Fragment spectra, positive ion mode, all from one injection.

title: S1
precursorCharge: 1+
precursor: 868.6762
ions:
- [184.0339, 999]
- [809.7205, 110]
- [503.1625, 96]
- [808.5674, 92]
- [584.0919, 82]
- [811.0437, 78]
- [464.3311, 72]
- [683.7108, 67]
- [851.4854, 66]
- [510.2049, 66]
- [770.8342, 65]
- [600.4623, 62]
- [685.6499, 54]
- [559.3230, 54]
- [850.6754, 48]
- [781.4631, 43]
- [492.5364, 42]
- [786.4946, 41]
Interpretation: Tentative composition C50H95NO8P+. A better scan would help confirm this. It comes off at 61.9 min.

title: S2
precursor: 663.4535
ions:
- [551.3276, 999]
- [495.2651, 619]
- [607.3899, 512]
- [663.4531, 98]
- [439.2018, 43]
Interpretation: Likely Tris(2,4-di-tert-butylphenyl)phosphate, CC(C)(C)c1ccc(OP(=O)(Oc2ccc(C(C)(C)C)cc2C(C)(C)C)Oc2ccc(C(C)(C)C)cc2C(C)(C)C)c(C(C)(C)C)c1 (C42H63O4P, [M+H]+). Likely class: Organic phosphoric acids and derivatives. Confidence 0.80. It comes off at 61.9 min.
Peak assignments: 663.4531: precursor | 607.3899: C38H56O4P+ (C4H8 lost) | 551.3276: C34H48O4P+ | 495.2651: C30H40O4P+ | 439.2018: C26H32O4P+
Candidates for C42H63O4P [M+H]+, with the chance of each: Tris(2,4-di-tert-butylphenyl)phosphate, CC(C)(C)c1ccc(OP(=O)(Oc2ccc(C(C)(C)C)cc2C(C)(C)C)Oc2ccc(C(C)(C)C)cc2C(C)(C)C)c(C(C)(C)C)c1 0.80 | tris(3,5-ditert-butylphenyl) phosphate, CC(C)(C)c1cc(OP(=O)(Oc2cc(C(C)(C)C)cc(C(C)(C)C)c2)Oc2cc(C(C)(C)C)cc(C(C)(C)C)c2)cc(C(C)(C)C)c1 0.04 | something else 0.16

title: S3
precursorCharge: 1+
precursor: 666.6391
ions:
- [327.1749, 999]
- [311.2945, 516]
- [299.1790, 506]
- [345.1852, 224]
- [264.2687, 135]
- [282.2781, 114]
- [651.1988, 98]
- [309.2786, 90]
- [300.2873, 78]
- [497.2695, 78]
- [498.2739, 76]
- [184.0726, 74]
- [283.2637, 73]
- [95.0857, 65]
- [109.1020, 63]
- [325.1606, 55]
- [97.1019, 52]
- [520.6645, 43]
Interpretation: Tentative composition C42H84NO4+. It comes off at 61.6 min.

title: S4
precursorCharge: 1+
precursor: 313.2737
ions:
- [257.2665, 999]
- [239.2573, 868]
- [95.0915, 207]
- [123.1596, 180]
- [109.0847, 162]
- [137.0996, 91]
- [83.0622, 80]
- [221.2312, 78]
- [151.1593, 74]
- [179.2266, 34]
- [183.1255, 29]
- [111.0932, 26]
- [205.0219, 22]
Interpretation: Composition C19H37O3+; not identified further. A better scan would help confirm this. It comes off at 61.7 min.

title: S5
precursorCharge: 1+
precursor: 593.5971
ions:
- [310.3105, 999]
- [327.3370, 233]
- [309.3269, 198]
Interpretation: [M+H]+ of C38H76N2O2; a weak lead is CCCCCCCCCCCCCCCCCC(=O)NCCNC(=O)CCCCCCCCCCCCCCCCC or something close to it. Likely class: Fatty Acyls. Confidence 0.52. It comes off at 61.5 min.
Peak assignments: 327.3370: C20H43N2O+ | 310.3105: C20H40NO+ | 309.3269: C20H41N2+
Candidates for C38H76N2O2 [M+H]+, with the chance of each: CCCCCCCCCCCCCCCCCC(=O)NCCNC(=O)CCCCCCCCCCCCCCCCC 0.48 | something else 0.52

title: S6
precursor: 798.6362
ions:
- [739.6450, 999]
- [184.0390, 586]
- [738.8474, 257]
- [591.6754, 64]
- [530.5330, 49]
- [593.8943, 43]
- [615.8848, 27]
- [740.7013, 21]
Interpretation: Tentative composition C46H89NO7P+. A better scan would help confirm this. It comes off at 61.7 min.

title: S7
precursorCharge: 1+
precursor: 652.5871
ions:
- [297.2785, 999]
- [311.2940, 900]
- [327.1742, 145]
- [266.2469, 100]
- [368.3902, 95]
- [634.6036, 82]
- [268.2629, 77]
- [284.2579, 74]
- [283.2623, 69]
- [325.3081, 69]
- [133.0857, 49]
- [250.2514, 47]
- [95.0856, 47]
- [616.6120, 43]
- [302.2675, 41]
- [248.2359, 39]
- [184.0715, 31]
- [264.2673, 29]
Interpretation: Tentative formulas, best first: C40H78NO5+ (score 0.88, explains 78%). Top candidate: [M+NH4]+ of C40H74O5. If C40H78NO5+: fragments: 368.3902 C24H50NO+, 311.2940 C20H39O2+, 302.2675 C17H36NO3+, 297.2785 C19H37O2+, 284.2579 C17H34NO2+, 283.2623 C18H35O2+, 268.2629 C17H34NO+, 266.2469 C17H32NO+, 95.0856 C7H11+. It comes off at 61.4 min.

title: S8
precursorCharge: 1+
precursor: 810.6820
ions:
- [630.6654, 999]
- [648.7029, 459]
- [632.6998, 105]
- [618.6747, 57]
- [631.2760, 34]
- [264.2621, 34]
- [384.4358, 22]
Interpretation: Probably HexCer 42:2;O2, C48H91NO8, as [M+H]+. Confidence 0.79. It comes off at 61.4 min.
Peak assignments: 648.7029: C44H90NO+

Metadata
Source: Homo sapiens
Instrument: LTQ Orbitrap Velos
Strain: Calu-3
Extract: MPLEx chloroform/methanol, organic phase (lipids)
Treatment: mock infection
Time: 12 h
Material: cultured lung cells, lipid extract
Method: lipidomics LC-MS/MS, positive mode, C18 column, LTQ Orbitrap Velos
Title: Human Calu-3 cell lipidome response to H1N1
